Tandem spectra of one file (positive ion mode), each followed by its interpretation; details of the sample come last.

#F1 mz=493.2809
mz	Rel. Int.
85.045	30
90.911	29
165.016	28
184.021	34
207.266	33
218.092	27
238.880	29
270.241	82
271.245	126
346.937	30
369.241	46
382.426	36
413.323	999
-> C22H46NaO8S+; most likely C22H46O8S as [M+Na]+. No structure assigned. This scan alone may not settle the call. It comes off at 697 s.
Peak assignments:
271.245: C17H35S+
413.323: C22H46NaO5+

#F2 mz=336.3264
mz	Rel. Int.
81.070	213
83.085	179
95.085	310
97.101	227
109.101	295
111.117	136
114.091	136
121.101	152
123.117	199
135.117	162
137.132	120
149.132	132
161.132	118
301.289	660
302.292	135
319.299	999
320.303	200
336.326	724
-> Tentatively the lipid FA 22:2 amide (C22H41NO, [M+H]+). It comes off at 686 s.
Peak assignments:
81.070: C6H9+
83.085: C6H11+
95.085: C7H11+
97.101: C7H13+
109.101: C8H13+
111.117: C8H15+
114.091: C6H12NO+
121.101: C9H13+
123.117: C9H15+
135.117: C10H15+
137.132: C10H17+
149.132: C11H17+
161.132: C12H17+
301.289: C22H37+
319.299: C22H39O+
336.326: C22H42NO+ precursor

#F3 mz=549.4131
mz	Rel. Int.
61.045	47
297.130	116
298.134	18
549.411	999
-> Tentative composition C31H58NaO6+. This scan alone may not settle the call. It comes off at 713 s.
Peak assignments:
297.130: C13H22NaO6+
549.411: C31H58NaO6+ precursor

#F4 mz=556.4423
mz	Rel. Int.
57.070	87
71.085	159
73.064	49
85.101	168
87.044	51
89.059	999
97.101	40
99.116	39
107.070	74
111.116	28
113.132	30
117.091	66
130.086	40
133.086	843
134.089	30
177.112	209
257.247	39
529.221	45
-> [M+NH4]+ of C28H58O9; a weak lead is Octaethylene glycol monododecyl ether, CCCCCCCCCCCCOCCOCCOCCOCCOCCOCCOCCOCCO or something close to it. Likely class: Organooxygen compounds. It comes off at 662 s.
Chance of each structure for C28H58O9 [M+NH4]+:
Octaethylene glycol monododecyl ether, CCCCCCCCCCCCOCCOCCOCCOCCOCCOCCOCCOCCO (0.57)
not listed (0.43)
Peak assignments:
57.070: C4H9+
71.085: C5H11+
73.064: C4H9O+
85.101: C6H13+
87.044: C4H7O2+
89.059: C4H9O2+
97.101: C7H13+
107.070: C4H11O3+
117.091: C6H13O2+
133.086: C6H13O3+
177.112: C8H17O4+

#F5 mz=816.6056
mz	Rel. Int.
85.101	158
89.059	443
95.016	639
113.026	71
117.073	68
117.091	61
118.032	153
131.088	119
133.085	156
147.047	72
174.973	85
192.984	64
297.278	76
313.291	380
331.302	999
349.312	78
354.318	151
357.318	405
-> Fragments with one fitting formula: 133.085 C6H13O3+, 117.091 C6H13O2+, 89.059 C4H9O2+, 85.101 C6H13+. No formula scored well. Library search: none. It comes off at 654 s.

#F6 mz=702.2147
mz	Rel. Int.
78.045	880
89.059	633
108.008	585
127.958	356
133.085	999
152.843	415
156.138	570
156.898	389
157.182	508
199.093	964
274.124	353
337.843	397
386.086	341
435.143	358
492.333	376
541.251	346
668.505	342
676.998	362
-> Reads as siloxane background ion. This scan alone may not settle the call. It comes off at 679 s.

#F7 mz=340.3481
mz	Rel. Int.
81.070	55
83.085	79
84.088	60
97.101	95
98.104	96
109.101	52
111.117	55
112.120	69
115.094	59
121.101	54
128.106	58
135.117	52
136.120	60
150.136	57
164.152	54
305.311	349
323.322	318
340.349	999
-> Mass differences fit NH3 to 323.322, H2O + NH3 to 305.311. Fragments with one fitting formula: 135.117 C10H15+, 128.106 C7H14NO+, 121.101 C9H13+, 111.117 C8H15+, 109.101 C8H13+, 97.101 C7H13+, 83.085 C6H11+, 81.070 C6H9+. No formula scored well. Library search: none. It comes off at 692 s.

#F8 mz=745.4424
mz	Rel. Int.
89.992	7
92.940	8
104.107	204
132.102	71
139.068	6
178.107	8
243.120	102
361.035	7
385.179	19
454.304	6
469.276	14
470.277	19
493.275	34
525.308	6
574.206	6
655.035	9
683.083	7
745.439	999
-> Fragments with one fitting formula: 132.102 C6H14NO2+, 104.107 C5H14NO+. No formula scored well. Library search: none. It comes off at 683 s.

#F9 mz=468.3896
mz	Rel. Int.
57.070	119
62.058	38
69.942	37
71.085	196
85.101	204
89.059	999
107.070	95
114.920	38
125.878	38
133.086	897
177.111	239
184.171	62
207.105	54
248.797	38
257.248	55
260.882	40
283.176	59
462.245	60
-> [M+NH4]+ of C24H50O7; a weak lead is Hexaethylene glycol monododecyl ether, CCCCCCCCCCCCOCCOCCOCCOCCOCCOCCO or something close to it. It comes off at 655 s.
Chance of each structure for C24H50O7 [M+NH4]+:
Hexaethylene glycol monododecyl ether, CCCCCCCCCCCCOCCOCCOCCOCCOCCOCCO (0.54)
not listed (0.46)
Peak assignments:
57.070: C4H9+
71.085: C5H11+
85.101: C6H13+
107.070: C4H11O3+
257.248: C16H33O2+

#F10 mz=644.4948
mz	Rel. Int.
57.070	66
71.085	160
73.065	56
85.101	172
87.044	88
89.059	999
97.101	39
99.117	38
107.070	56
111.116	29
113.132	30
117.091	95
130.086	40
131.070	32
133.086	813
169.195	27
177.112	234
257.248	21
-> [M+NH4]+ of C32H66O11; a weak lead is CCCCCCCCCCCCOCCOCCOCCOCCOCCOCCOCCOCCOCCOCCO or something close to it. It comes off at 663 s.
Chance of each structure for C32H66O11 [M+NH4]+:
CCCCCCCCCCCCOCCOCCOCCOCCOCCOCCOCCOCCOCCOCCO (0.52)
not listed (0.48)
Peak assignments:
57.070: C4H9+
71.085: C5H11+
73.065: C4H9O+
85.101: C6H13+
87.044: C4H7O2+
89.059: C4H9O2+
107.070: C4H11O3+
117.091: C6H13O2+
133.086: C6H13O3+
177.112: C8H17O4+

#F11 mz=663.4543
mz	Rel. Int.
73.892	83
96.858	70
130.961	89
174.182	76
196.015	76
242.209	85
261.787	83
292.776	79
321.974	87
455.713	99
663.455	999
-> The ion is C42H64O4P+. This scan alone may not settle the call. It comes off at 663 s.

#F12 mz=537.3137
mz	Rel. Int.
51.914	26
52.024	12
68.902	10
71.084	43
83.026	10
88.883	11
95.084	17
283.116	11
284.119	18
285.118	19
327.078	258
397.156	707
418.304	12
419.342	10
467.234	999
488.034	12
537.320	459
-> C33H46O4P+; most likely C33H45O4P as [M+H]+. No structure assigned. Likely class: Organic phosphoric acids and derivatives. It comes off at 703 s.
Chance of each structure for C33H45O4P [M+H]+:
tris[4-(2-methylbutan-2-yl)phenyl] phosphate, CCC(C)(C)c1ccc(OP(=O)(Oc2ccc(C(C)(C)CC)cc2)Oc2ccc(C(C)(C)CC)cc2)cc1 (0.49)
tris[2-(2-methylbutan-2-yl)phenyl] phosphate, CCC(C)(C)c1ccccc1OP(=O)(Oc1ccccc1C(C)(C)CC)Oc1ccccc1C(C)(C)CC (0.05)
not listed (0.46)
Peak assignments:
71.084: C5H11+
327.078: C18H16O4P+
397.156: C23H26O4P+
467.234: C28H36O4P+

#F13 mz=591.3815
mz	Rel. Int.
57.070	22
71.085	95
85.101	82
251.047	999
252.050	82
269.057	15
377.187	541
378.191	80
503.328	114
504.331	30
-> Fragments with one fitting formula: 85.101 C6H13+, 71.085 C5H11+. No formula scored well. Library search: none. It comes off at 687 s.

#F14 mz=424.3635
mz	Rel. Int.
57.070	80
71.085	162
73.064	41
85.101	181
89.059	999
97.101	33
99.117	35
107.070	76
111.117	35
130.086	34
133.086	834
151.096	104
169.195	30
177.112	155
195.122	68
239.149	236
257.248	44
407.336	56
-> Likely Laureth-5, CCCCCCCCCCCCOCCOCCOCCOCCOCCO or a close isomer (C22H46O6, [M+NH4]+). It comes off at 651 s.
Chance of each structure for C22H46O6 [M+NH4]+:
Laureth-5, CCCCCCCCCCCCOCCOCCOCCOCCOCCO (0.81)
not listed (0.19)
Peak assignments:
57.070: C4H9+
71.085: C5H11+
73.064: C4H9O+
85.101: C6H13+
107.070: C4H11O3+
151.096: C6H15O4+
195.122: C8H19O5+
239.149: C10H23O6+
407.336: C22H47O6+

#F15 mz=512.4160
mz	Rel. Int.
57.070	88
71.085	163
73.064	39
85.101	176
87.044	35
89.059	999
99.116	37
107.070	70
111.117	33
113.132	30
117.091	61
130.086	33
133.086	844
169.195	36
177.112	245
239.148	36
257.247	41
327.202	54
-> [M+NH4]+ of C26H54O8; a weak lead is Dodecylheptaglycol, CCCCCCCCCCCCOCCOCCOCCOCCOCCOCCOCCO or something close to it. It comes off at 657 s.
Chance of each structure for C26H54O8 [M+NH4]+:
Dodecylheptaglycol, CCCCCCCCCCCCOCCOCCOCCOCCOCCOCCOCCO (0.69)
not listed (0.31)
Peak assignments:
57.070: C4H9+
71.085: C5H11+
85.101: C6H13+
89.059: C4H9O2+
107.070: C4H11O3+
117.091: C6H13O2+
133.086: C6H13O3+
177.112: C8H17O4+
257.247: C16H33O2+

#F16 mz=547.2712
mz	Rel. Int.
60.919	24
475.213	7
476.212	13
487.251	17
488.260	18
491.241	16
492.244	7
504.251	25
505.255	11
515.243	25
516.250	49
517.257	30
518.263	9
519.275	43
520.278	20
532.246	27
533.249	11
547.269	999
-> Tentative composition C34H35N4O3+. It comes off at 676 s.
Chance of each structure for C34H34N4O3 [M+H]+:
C=CC1=C(C)C2=NC1=CC1=NC(=CC3=C(C)C4=C(O)C5(OC)C(=O)CCC6C(=C5C4=N3)NC(=C2)C6C)C(CC)=C1C (0.45)
not listed (0.55)
Peak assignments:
476.212: C34H26N3+
491.241: C31H31N4O2+
515.243: C33H31N4O2+
516.250: C33H32N4O2+•
517.257: C33H33N4O2+
519.275: C33H35N4O2+
532.246: C33H32N4O3+•
547.269: C34H35N4O3+ precursor

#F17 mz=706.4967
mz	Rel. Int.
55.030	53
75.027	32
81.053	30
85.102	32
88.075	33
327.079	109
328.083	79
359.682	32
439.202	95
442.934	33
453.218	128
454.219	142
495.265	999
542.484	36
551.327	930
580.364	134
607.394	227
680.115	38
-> Formula candidates: C44H69NO4P+ (score 0.09, explains 59%). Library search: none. It comes off at 664 s.

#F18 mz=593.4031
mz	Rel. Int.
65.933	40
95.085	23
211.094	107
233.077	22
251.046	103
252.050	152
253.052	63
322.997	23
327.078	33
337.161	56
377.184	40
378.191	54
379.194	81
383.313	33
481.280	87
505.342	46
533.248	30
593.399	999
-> The ion is C32H58NaO8+. This scan alone may not settle the call. It comes off at 682 s.

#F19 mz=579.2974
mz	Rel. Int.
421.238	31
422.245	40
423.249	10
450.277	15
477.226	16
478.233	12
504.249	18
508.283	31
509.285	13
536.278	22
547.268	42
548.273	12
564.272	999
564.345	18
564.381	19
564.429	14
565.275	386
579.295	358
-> C35H39N4O4+; most likely C35H38N4O4 as [M+H]+. No structure assigned. It comes off at 693 s.
Chance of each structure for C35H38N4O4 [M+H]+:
CCC1=C(C)C2=NC1=CC1=C(C)C3=C(O)CC(=C4NC(=C(C)C5=NC(=C2)C(C(C)=O)=C5C)C(C)C4CCC(=O)OC)C3=N1 (0.14)
CCC(O)=C1C2=NC(=C1C)C=C1NC(=C3CC(=O)C4=C(C)C(=CC5=NC(=C2)C(C)=C5CC)N=C34)C(CCC(=O)OC)C1C (0.09)
not listed (0.77)
Peak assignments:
547.268: C34H35N4O3+
564.272: C34H36N4O4+•
579.295: C35H39N4O4+ precursor

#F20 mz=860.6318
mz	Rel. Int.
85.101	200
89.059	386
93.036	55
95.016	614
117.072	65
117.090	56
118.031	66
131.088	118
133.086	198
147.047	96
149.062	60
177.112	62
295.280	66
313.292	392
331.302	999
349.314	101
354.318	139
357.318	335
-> Tentative composition C43H90NO15+. This spectrum alone may not be enough to confirm it. It comes off at 657 s.

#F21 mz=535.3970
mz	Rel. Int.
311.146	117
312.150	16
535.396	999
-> Tentative composition C30H56NaO6+. It comes off at 692 s.
Chance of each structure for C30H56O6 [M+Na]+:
tris(2-ethylhexyl) propane-1,2,3-tricarboxylate, CCCCC(CC)COC(=O)CC(CC(=O)OCC(CC)CCCC)C(=O)OCC(CC)CCCC (0.21)
CCCCC(CC)COC(=O)CC(C(=O)OCC(CC)CCCC)C(C(=O)OC)C(CC)CCCC (0.03)
not listed (0.76)
Peak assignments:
311.146: C14H24NaO6+
535.396: C30H56NaO6+ precursor

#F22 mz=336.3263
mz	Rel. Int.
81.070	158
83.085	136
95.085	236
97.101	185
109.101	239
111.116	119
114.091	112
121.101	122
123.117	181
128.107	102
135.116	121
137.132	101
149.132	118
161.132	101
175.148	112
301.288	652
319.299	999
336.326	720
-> The ion is C22H42NO+. It comes off at 662 s.
Peak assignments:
81.070: C6H9+
83.085: C6H11+
95.085: C7H11+
97.101: C7H13+
109.101: C8H13+
111.116: C8H15+
114.091: C6H12NO+
121.101: C9H13+
123.117: C9H15+
128.107: C7H14NO+
135.116: C10H15+
137.132: C10H17+
149.132: C11H17+
161.132: C12H17+
175.148: C13H19+
301.288: C22H37+
319.299: C22H39O+
336.326: C22H42NO+ precursor

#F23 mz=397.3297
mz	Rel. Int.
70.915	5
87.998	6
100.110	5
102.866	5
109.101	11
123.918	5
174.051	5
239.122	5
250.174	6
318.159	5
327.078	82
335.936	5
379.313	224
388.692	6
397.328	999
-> The ion is C22H46NaO4+. Another ion of the same compound would help confirm this. It comes off at 673 s.

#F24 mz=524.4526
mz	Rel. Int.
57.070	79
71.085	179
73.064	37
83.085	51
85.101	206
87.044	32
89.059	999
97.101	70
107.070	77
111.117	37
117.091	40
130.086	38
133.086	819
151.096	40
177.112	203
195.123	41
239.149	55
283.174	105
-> [M+NH4]+ of C28H58O7; a weak lead is CCCCCCCCCCCCCCCCOCCOCCOCCOCCOCCOCCO or something close to it. Likely class: Organooxygen compounds. It comes off at 669 s.
Chance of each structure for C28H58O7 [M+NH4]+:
CCCCCCCCCCCCCCCCOCCOCCOCCOCCOCCOCCO (0.56)
not listed (0.44)
Peak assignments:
57.070: C4H9+
71.085: C5H11+
83.085: C6H11+
85.101: C6H13+
97.101: C7H13+
107.070: C4H11O3+
117.091: C6H13O2+
151.096: C6H15O4+
195.123: C8H19O5+
239.149: C10H23O6+
283.174: C12H27O7+

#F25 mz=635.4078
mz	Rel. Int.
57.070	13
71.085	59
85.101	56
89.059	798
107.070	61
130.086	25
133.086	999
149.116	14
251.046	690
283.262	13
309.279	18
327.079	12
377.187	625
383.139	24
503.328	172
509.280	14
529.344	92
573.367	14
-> Fragments with one fitting formula: 133.086 C6H13O3+, 107.070 C4H11O3+, 89.059 C4H9O2+, 85.101 C6H13+, 71.085 C5H11+. No formula scored well. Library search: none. It comes off at 684 s.

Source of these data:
Source given for the study: environmental samples
MS platform: LTQ Orbitrap Elite
Sample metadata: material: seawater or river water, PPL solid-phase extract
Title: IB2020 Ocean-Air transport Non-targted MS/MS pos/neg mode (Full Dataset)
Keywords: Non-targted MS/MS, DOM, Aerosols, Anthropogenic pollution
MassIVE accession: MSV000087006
